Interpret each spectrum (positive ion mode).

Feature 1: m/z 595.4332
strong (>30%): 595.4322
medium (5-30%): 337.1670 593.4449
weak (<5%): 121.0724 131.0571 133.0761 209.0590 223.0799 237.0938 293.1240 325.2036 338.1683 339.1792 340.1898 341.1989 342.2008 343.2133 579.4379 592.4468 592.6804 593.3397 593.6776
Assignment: Low-mass fragments fit 133.0761 C8H9N2+. RT = 606 s

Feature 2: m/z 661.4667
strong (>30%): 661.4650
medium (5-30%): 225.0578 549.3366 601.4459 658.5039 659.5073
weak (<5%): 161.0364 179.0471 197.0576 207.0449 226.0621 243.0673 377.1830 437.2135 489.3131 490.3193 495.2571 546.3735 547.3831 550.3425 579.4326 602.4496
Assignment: Tentative composition C37H66NaO8+. RT = 612 s

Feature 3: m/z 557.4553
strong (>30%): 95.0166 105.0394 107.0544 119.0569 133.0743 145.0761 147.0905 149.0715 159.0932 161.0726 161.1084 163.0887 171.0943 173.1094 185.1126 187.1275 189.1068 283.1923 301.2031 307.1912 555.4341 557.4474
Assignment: Low-mass fragments fit 145.0761 C9H9N2+. RT = 615 s

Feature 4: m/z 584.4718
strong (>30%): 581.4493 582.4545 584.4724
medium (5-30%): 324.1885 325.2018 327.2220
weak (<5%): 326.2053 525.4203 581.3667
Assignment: Candidate ion formulas, none certain: C34H66NO4S+, score 0.45. RT = 618 s

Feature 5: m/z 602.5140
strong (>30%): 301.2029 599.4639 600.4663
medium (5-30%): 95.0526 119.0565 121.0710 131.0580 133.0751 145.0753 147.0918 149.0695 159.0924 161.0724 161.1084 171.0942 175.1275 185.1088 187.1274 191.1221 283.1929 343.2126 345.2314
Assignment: Low-mass fragments fit 147.0918 C9H11N2+. RT = 621 s

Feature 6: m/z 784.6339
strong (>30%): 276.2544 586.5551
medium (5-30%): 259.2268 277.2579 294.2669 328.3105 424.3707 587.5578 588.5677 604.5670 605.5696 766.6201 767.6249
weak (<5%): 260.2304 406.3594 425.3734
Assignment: Mass differences fit H2O to 766.6201, C6H12O6 to 604.5670. RT = 630 s

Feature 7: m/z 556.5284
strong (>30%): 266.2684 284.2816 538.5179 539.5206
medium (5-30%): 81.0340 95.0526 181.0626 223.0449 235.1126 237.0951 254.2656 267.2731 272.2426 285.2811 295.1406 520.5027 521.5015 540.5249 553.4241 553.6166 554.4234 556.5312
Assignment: Mass differences fit H2O to 538.5179. Low-mass fragments fit 81.0340 C5H5O+. RT = 630 s

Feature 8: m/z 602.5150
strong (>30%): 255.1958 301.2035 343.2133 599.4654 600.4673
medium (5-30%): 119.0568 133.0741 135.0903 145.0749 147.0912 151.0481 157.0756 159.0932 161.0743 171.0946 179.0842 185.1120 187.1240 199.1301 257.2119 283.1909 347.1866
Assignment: Low-mass fragments fit 157.0756 C10H9N2+, 147.0912 C9H11N2+. RT = 633 s

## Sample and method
Organism or sample type: Sarcophyton glaucum
Instrument: maXis
Sample metadata: material: soft coral crude extract; method: C18 reverse phase, ESI positive, maXis; extract: dichloromethane-methanol (1:1); setting: West Channel; latitude and longitude as deposited: 7.54 N, 134.47 E; strain: S. glaucum clade F
Data set: Sarcophyton coral samples from Palau
